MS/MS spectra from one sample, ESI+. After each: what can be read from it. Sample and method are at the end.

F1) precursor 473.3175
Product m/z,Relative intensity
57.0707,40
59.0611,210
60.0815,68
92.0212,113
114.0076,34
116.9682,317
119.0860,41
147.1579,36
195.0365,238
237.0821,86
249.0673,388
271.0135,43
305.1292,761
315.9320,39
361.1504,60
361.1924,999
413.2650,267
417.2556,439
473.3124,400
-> Neutral losses: C4H8 to 417.2556. Small ions: 60.0815 C3H10N+, 59.0611 C2H7N2+. tR 7.9 min.

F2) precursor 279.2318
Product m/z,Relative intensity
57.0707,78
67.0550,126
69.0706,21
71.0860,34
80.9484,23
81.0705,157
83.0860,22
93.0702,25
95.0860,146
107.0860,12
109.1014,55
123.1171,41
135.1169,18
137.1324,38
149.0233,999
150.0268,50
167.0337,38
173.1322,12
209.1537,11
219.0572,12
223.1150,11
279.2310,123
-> Ion formula C18H31O2+; adduct and structure open. Much of the strong signal is not assigned to this ion. tR 8.8 min.

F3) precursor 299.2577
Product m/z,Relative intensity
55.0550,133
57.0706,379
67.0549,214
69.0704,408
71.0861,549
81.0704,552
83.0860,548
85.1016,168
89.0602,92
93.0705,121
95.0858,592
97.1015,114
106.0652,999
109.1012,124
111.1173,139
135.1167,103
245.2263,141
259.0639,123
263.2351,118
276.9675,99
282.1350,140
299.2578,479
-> Ion formula C18H35O3+; adduct and structure open. tR 9.2 min.
Chance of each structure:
FA 18:1+1O, CCCCCCCCC1OC1CCCCCCCC(=O)O as [M+H]+ (25%)
9,10-Dihydroxystearic acid, CCCCCCCCC(O)C(O)CCCCCCCC(=O)O as [M+H-H2O]+ (5%)
not listed (70%)
Assigned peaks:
299.2578 C18H35O3+ precursor
245.2263 C18H29+ loss of 3 H2O
135.1167 C10H15+
111.1173 C8H15+
109.1012 C8H13+
97.1015 C7H13+
95.0858 C7H11+
93.0705 C7H9+
85.1016 C6H13+
83.0860 C6H11+
81.0704 C6H9+
71.0861 C5H11+
69.0704 C5H9+
67.0549 C5H7+
57.0706 C4H9+
55.0550 C4H7+

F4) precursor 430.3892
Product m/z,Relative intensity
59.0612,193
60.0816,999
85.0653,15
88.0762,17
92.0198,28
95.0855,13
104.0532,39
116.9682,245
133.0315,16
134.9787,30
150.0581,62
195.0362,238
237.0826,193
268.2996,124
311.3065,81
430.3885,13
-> Ion formula probably C25H52NO4+. tR 7.1 min.
Assigned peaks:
430.3885 C25H52NO4+ precursor
60.0816 C3H10N+

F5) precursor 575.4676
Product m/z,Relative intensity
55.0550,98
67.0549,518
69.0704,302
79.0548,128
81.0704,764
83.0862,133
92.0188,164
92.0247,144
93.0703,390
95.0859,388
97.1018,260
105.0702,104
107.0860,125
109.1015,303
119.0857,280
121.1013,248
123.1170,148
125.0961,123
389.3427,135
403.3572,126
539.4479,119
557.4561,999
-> Ion formula probably C36H63O5+. tR 7.8 min.
Assigned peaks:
539.4479 C36H59O3+ loss of 2 H2O
403.3572 C27H47O2+
389.3427 C26H45O2+
125.0961 C8H13O+
123.1170 C9H15+
121.1013 C9H13+
119.0857 C9H11+
109.1015 C8H13+
107.0860 C8H11+
105.0702 C8H9+
97.1018 C7H13+
95.0859 C7H11+
93.0703 C7H9+
83.0862 C6H11+
81.0704 C6H9+
79.0548 C6H7+
69.0704 C5H9+
67.0549 C5H7+
55.0550 C4H7+

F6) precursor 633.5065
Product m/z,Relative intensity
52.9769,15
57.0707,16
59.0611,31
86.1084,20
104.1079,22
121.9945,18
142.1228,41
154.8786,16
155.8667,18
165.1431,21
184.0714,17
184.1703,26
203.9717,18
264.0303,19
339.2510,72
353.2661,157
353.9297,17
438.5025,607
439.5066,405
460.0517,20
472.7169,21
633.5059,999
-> Ion formula probably C37H70NaO6+. This ion alone may not settle the call. tR 10.6 min.

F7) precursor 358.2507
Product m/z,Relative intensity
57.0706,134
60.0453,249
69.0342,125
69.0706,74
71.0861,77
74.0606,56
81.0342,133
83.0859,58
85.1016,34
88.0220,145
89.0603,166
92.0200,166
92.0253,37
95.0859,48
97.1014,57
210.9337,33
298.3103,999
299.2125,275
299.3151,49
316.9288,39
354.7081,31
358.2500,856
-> Small ions: 97.1014 C7H13+, 89.0603 C4H9O2+, 83.0859 C6H11+, 81.0342 C5H5O+, 74.0606 C3H8NO+, 71.0861 C5H11+, 69.0706 C5H9+, 69.0342 C4H5O+, 57.0706 C4H9+. Commonly read as 89.0603 (polyethylene glycol unit), though other structures fit. tR 7.3 min.

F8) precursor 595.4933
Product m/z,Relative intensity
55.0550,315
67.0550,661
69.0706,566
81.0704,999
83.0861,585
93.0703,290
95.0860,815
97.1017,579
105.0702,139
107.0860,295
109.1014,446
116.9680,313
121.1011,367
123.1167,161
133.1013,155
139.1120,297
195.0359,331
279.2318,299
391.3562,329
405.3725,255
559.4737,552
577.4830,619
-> Ion formula probably C36H67O6+. tR 7.8 min.
Assigned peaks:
577.4830 C36H65O5+ loss of H2O
559.4737 C36H63O4+ loss of 2 H2O
279.2318 C18H31O2+
139.1120 C9H15O+
133.1013 C10H13+
123.1167 C9H15+
121.1011 C9H13+
109.1014 C8H13+
107.0860 C8H11+
105.0702 C8H9+
97.1017 C7H13+
95.0860 C7H11+
93.0703 C7H9+
83.0861 C6H11+
81.0704 C6H9+
69.0706 C5H9+
67.0550 C5H7+
55.0550 C4H7+

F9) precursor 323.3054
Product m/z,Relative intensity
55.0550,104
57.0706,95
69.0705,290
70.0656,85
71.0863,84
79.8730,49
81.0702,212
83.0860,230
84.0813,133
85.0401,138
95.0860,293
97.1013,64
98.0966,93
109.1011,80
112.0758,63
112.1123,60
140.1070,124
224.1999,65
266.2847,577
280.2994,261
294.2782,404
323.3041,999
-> Neutral losses: HNCO to 280.2994. Small ions: 140.1070 C8H14NO+, 112.1123 C7H14N+, 112.0758 C6H10NO+, 109.1011 C8H13+, 98.0966 C6H12N+, 97.1013 C7H13+, 95.0860 C7H11+, 85.0401 C3H5N2O+, 84.0813 C5H10N+, 83.0860 C6H11+, 81.0702 C6H9+, 71.0863 C5H11+, 70.0656 C4H8N+, 69.0705 C5H9+, 57.0706 C4H9+. Commonly read as 84.0813 (lysine or pipecolate immonium), though other structures fit. tR 7.4 min.

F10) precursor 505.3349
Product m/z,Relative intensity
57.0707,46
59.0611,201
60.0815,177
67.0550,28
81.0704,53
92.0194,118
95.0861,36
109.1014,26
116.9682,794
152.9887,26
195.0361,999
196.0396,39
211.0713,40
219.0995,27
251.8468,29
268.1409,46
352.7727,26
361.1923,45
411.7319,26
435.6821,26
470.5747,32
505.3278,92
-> Small ions: 81.0704 C6H9+, 60.0815 C3H10N+, 59.0611 C2H7N2+. tR 7.4 min.

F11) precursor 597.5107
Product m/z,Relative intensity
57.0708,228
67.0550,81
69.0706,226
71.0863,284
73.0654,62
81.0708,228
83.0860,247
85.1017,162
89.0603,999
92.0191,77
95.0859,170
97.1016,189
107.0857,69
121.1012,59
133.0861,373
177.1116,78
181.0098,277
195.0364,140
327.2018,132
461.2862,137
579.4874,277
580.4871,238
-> Ion formula probably C32H70NO8+. The selected precursor is its M+1 isotope peak. tR 8.1 min.

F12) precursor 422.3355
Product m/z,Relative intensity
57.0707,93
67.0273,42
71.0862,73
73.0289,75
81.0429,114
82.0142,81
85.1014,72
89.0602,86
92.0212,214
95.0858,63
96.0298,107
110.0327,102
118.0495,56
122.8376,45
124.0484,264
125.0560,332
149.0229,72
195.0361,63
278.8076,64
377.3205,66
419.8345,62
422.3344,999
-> Small ions: 95.0858 C7H11+, 89.0602 C4H9O2+, 85.1014 C6H13+, 73.0289 C3H5O2+, 71.0862 C5H11+. Commonly read as 89.0602 (polyethylene glycol unit), though other structures fit. tR 7.3 min.

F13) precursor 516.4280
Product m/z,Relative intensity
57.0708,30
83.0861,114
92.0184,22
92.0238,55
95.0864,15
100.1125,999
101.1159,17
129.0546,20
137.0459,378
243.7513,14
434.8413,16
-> Small ions: 137.0459 C5H5N4O+, 100.1125 C6H14N+, 83.0861 C6H11+. tR 8.1 min.

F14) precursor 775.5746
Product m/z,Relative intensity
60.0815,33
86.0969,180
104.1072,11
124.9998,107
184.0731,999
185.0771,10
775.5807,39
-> C45H80N2O6P+; most likely C45H79N2O6P as [M+H]+. No structure assigned. tR 10.9 min.
Assigned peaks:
775.5807 C45H80N2O6P+ precursor
184.0731 C5H15NO4P+
124.9998 C2H6O4P+
86.0969 C5H12N+

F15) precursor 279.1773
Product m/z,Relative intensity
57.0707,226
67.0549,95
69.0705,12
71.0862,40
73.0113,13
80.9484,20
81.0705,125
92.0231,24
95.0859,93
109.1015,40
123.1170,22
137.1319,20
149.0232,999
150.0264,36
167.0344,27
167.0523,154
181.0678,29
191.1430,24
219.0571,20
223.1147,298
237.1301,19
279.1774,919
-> Neutral losses: C4H8 to 223.1147. Small ions: 95.0859 C7H11+, 81.0705 C6H9+, 67.0549 C5H7+. tR 8.6 min.

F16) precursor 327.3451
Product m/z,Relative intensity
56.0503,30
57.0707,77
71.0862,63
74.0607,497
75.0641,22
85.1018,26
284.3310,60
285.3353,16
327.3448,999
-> C21H44NO+; most likely C21H43NO as [M+H]+. No structure assigned. The selected precursor is its M+1 isotope peak. tR 9.5 min.

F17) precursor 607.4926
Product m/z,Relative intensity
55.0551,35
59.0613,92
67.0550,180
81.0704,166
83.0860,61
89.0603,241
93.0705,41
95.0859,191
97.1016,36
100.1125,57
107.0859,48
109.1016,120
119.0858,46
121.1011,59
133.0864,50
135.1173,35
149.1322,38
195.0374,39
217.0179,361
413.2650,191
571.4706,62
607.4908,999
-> Small ions: 135.1173 C10H15+, 133.0864 C6H13O3+, 121.1011 C9H13+, 119.0858 C9H11+, 109.1016 C8H13+, 107.0859 C8H11+, 100.1125 C6H14N+, 97.1016 C7H13+, 95.0859 C7H11+, 93.0705 C7H9+, 89.0603 C4H9O2+, 83.0860 C6H11+, 81.0704 C6H9+. Commonly read as 89.0603 (polyethylene glycol unit), though other structures fit. tR 8.9 min.

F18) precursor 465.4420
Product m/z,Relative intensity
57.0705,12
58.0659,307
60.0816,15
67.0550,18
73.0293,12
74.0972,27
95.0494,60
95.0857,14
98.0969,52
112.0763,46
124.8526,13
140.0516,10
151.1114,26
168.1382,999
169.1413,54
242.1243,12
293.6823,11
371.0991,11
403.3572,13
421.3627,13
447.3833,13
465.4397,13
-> Small ions: 98.0969 C6H12N+, 95.0494 C6H7O+. tR 9.7 min.

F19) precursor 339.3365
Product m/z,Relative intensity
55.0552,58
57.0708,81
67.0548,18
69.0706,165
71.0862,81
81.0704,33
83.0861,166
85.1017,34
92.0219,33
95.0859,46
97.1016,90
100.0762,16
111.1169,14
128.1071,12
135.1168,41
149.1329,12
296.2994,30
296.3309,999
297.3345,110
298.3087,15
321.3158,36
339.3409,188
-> Ion formula C21H43N2O+; adduct and structure open. tR 8.2 min.

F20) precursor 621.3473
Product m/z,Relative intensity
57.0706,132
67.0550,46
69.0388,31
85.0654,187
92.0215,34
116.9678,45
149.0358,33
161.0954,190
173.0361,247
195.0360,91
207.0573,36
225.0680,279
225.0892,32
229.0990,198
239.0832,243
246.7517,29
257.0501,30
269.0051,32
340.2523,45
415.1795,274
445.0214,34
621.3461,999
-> Small ions: 85.0654 C5H9O+, 57.0706 C4H9+. tR 9.0 min.

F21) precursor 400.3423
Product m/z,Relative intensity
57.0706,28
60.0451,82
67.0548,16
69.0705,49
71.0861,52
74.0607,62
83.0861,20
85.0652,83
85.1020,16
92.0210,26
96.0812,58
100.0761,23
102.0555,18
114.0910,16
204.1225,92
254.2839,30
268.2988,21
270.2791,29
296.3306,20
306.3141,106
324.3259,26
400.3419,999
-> Ion formula C23H46NO4+; adduct and structure open. tR 8.8 min.
Assigned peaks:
400.3419 C23H46NO4+ precursor
270.2791 C17H36NO+
114.0910 C6H12NO+
102.0555 C4H8NO2+
100.0761 C5H10NO+
96.0812 C6H10N+
85.1020 C6H13+
85.0652 C5H9O+
83.0861 C6H11+
74.0607 C3H8NO+
71.0861 C5H11+
69.0705 C5H9+
67.0548 C5H7+
60.0451 C2H6NO+
57.0706 C4H9+

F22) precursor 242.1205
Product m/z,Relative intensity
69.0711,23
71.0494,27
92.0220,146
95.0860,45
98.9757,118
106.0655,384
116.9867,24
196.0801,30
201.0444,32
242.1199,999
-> Small ions: 106.0655 C7H8N+, 95.0860 C7H11+, 71.0494 C4H7O+. tR 7.3 min.

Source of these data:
Organism: Homo sapiens
Mass spectrometer: Q-Exactive MS
Study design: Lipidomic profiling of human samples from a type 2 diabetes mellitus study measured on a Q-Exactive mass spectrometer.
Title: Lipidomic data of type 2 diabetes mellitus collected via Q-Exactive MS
Tags: metabolomics
